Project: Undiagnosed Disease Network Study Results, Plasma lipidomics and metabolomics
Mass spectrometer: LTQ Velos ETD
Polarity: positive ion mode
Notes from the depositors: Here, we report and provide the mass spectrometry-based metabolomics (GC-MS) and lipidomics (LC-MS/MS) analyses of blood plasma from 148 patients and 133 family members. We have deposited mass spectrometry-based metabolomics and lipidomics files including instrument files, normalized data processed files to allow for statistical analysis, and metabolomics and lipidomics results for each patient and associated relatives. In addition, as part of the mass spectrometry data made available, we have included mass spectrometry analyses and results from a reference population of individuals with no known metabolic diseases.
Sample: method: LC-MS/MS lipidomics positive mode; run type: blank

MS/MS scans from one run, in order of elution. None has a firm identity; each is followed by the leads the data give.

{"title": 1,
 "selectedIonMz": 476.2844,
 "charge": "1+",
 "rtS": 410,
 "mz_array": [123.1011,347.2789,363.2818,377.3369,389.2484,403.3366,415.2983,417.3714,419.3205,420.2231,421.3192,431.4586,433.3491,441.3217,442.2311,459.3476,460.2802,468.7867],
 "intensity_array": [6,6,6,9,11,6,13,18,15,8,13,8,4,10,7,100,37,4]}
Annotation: Best ion formula, uncertain: C23H42NO9+. A better scan would help confirm this. Some main peaks are unassigned, so the spectrum may be mixed.

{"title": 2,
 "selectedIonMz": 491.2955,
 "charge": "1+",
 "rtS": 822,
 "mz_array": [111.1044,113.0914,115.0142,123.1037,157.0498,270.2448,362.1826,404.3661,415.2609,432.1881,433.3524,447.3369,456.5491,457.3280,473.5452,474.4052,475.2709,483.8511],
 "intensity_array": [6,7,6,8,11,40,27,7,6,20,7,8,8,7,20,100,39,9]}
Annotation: No confident match or formula.

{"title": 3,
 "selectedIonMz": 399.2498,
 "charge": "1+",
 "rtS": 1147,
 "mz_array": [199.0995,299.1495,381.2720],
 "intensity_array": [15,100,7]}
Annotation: The ion is C18H40O7P+. A better scan would help confirm this. Some main peaks are unassigned, so the spectrum may be mixed.

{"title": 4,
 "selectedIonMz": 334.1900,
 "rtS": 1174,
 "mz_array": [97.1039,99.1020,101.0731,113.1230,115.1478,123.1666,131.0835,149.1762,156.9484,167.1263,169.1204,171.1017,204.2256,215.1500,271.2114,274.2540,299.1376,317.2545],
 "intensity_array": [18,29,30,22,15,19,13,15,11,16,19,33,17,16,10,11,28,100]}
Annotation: Small ions: 171.1017 C9H15O3+, 115.1478 C8H19+.

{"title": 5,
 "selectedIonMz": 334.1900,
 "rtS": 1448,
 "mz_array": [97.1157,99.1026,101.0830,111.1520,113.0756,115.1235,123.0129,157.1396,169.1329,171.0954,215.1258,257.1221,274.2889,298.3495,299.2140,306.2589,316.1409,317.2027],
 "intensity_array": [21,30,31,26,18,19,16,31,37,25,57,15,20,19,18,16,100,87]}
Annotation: Small ions: 169.1329 C9H17N2O+.

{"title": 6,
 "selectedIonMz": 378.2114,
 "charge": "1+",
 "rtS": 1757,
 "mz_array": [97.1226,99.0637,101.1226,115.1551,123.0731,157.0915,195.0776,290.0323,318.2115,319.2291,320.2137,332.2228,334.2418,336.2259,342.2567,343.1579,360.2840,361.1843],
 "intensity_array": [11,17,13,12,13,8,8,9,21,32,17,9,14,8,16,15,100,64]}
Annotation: Precursor loses NH3 to 361.1843.
